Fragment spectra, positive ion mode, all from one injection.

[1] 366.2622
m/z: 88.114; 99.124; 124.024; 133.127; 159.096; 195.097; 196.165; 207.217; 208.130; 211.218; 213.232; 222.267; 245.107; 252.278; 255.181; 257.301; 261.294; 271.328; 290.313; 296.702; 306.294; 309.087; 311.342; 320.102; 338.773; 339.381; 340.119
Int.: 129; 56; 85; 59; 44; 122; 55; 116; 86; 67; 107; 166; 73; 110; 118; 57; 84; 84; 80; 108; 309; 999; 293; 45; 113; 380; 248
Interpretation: Tentative composition C21H36NO4+. Much of the strong signal is not assigned to this ion. Elutes at 74.1 min.

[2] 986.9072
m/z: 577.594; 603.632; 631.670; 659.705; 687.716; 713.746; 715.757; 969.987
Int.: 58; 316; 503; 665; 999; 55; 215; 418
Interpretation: Ion formula C63H120NO6+; adduct and structure open. Elutes at 73.9 min.

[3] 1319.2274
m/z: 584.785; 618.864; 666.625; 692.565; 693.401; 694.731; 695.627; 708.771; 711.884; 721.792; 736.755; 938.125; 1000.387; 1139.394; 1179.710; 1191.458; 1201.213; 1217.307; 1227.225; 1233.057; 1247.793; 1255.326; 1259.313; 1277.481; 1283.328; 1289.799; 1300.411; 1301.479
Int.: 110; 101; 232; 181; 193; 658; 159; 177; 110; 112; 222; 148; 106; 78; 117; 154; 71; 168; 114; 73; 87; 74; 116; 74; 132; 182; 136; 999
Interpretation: Tentative composition C90H160NO4+. This ion alone may not settle the call. Much of the strong signal is not assigned to this ion. Elutes at 74.1 min.

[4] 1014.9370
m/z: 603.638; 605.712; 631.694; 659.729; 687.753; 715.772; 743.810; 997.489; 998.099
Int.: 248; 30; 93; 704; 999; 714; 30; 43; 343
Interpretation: Tentative composition C65H124NO6+. Elutes at 74.4 min.

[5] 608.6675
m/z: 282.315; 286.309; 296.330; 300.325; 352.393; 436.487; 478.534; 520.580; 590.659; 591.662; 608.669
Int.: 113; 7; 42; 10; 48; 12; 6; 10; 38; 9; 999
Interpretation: Tentative composition C41H86NO+. This scan alone may not settle the call. Elutes at 74.4 min.
Assigned peaks: 282.315: C19H40N+; 286.309: C18H40NO+; 296.330: C20H42N+; 300.325: C19H42NO+; 352.393: C24H50N+; 436.487: C30H62N+; 478.534: C33H68N+; 520.580: C36H74N+; 590.659: C41H84N+; 608.669: C41H86NO+ precursor

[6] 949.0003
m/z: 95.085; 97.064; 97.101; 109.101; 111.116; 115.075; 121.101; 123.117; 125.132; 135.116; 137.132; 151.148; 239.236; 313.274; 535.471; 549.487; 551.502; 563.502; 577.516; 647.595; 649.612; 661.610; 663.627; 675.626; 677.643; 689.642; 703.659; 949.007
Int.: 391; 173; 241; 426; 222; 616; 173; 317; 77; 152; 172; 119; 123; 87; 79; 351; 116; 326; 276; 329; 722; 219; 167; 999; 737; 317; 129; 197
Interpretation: Small ions: 151.148 C11H19+, 137.132 C10H17+, 135.116 C10H15+, 125.132 C9H17+, 123.117 C9H15+, 121.101 C9H13+, 115.075 C6H11O2+, 111.116 C8H15+, 109.101 C8H13+, 97.101 C7H13+, 95.085 C7H11+. Formula: undetermined. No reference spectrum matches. Elutes at 74.2 min.

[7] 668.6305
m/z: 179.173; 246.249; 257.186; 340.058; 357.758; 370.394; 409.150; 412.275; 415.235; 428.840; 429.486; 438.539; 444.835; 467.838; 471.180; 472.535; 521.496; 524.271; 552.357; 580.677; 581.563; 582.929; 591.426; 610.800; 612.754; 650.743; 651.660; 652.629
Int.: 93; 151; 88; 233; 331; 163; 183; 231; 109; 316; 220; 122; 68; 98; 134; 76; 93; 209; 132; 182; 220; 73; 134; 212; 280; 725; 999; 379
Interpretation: Ion formula C45H82NO2+; adduct and structure open. This scan alone may not settle the call. Elutes at 74.0 min.

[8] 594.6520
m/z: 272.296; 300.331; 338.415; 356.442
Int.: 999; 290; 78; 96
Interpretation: Ion formula C40H84NO+; adduct and structure open. This scan alone may not settle the call. Elutes at 74.1 min.

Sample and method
Species: Homo sapiens
Mass spectrometer: LTQ Orbitrap Velos
Method: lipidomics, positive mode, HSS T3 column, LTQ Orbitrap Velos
Extract: MPLEx chloroform phase (lipids)
Time: 0 h
Material: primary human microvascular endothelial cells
Treatment: mock infection
Project: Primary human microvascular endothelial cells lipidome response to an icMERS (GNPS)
Tags: omics, lipidomics, MERS-CoV
Accession: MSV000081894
